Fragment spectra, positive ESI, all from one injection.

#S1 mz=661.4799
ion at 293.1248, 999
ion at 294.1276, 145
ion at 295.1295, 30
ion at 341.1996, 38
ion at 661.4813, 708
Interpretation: Ranked ion formulas (unconfirmed): C38H65N2O7+, score 0.27. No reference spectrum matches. RT = 11.4 min

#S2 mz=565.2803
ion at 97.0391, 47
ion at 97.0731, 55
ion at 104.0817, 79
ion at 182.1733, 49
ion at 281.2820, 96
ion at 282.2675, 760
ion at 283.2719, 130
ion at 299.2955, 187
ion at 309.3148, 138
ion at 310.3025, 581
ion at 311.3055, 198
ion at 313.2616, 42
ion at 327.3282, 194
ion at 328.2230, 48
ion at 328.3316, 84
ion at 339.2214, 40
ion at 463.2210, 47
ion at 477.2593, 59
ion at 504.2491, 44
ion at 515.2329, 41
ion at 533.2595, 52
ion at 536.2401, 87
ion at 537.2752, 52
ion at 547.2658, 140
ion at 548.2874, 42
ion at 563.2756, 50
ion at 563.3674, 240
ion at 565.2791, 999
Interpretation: By mass alone: 104.0817 C3H10N3O+, 97.0391 C4H5N2O+. No confident formula. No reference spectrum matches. RT = 8.1 min

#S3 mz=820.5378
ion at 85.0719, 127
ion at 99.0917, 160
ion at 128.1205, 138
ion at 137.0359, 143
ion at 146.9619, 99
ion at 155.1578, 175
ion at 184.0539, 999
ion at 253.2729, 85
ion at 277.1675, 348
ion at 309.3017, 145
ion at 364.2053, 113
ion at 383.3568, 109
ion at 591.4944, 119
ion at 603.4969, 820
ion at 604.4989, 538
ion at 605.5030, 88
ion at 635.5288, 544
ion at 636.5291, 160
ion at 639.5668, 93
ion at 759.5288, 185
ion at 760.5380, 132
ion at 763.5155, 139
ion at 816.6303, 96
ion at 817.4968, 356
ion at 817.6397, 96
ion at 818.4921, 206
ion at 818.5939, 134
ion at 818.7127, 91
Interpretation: By mass alone: 99.0917 C5H11N2+. No confident formula. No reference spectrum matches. RT = 8.7 min

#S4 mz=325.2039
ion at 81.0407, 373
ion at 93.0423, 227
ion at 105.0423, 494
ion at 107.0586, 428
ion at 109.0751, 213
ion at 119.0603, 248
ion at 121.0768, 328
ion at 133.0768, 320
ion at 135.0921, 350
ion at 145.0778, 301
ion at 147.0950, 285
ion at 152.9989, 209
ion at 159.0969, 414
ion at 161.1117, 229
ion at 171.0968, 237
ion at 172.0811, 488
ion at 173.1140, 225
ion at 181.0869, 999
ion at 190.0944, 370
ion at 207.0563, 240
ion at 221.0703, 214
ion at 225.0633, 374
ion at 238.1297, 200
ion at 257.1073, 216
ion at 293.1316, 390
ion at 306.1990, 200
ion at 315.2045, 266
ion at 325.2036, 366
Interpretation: By mass alone: 135.0921 C8H11N2+, 119.0603 C7H7N2+. No confident formula. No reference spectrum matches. RT = 7.3 min

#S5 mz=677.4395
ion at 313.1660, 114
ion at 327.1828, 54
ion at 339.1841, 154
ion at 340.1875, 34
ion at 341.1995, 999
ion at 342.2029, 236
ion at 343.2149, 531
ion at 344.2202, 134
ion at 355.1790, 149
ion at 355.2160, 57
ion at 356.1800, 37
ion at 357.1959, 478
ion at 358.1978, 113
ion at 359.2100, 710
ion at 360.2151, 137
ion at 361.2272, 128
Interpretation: Ranked ion formulas (unconfirmed): C37H61N2O9+, score 0.09. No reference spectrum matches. RT = 4.0 min

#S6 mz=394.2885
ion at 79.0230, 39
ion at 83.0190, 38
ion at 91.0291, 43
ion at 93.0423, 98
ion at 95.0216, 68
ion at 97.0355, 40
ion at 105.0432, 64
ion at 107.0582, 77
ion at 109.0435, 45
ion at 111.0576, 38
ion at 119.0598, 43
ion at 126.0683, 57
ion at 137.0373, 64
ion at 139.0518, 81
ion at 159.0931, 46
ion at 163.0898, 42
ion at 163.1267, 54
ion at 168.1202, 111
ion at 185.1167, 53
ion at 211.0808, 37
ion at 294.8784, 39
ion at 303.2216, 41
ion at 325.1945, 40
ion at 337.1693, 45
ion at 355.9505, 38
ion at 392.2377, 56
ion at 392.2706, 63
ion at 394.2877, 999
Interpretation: By mass alone: 119.0598 C7H7N2+, 91.0291 C5H3N2+. No confident formula. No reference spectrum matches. RT = 3.0 min

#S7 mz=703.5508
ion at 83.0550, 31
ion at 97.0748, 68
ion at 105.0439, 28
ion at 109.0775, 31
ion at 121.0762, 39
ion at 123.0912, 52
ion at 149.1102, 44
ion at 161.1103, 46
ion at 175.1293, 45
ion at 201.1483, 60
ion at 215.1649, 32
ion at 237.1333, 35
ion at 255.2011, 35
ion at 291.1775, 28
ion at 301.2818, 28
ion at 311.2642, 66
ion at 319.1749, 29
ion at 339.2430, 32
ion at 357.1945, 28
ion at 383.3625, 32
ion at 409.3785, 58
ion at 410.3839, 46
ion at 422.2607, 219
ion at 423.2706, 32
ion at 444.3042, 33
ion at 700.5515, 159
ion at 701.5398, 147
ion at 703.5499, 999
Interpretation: By mass alone: 123.0912 C7H11N2+, 121.0762 C7H9N2+. No confident formula. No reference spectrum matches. RT = 10.8 min

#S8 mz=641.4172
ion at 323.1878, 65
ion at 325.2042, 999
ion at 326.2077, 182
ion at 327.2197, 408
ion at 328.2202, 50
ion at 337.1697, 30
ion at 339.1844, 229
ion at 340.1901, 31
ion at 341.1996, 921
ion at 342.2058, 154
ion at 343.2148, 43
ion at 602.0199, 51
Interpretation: Ranked ion formulas (unconfirmed): C37H57N2O7+, score 0.18. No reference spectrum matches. RT = 1.4 min

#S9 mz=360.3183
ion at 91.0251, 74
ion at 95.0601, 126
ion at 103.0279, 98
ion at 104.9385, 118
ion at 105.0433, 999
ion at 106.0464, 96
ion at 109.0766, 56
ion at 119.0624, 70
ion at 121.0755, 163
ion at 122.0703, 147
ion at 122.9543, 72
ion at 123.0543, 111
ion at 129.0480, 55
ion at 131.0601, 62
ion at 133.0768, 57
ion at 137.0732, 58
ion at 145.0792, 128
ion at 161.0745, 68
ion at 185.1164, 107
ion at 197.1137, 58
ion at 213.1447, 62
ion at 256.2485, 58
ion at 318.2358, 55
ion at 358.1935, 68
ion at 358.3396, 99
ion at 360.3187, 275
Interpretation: By mass alone: 131.0601 C8H7N2+, 121.0755 C7H9N2+, 95.0601 C5H7N2+. No confident formula. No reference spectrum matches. RT = 8.3 min

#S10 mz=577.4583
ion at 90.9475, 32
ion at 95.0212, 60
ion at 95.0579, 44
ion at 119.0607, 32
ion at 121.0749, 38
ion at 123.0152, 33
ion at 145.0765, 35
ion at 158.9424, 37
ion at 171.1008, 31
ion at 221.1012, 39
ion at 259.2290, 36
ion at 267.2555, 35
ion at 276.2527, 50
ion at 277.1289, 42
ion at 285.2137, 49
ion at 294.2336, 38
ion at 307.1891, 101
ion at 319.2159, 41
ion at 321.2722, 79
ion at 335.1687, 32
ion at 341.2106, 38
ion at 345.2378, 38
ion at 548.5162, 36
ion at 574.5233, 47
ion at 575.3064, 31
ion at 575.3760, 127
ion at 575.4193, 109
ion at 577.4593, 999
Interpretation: By mass alone: 145.0765 C9H9N2+, 119.0607 C7H7N2+. No confident formula. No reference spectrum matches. RT = 11.5 min

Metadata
Organism or sample type: Sarcophyton glaucum
Instrument: maXis
Setting: Neco Channel
Extract: dichloromethane-methanol (1:1)
Method: C18 reverse phase, ESI positive, maXis
Material: soft coral crude extract
Latitude and longitude as deposited: 7.21 N, 134.38 E
Strain: S. glaucum clade F
Dataset: Sarcophyton coral samples from Palau
Accession: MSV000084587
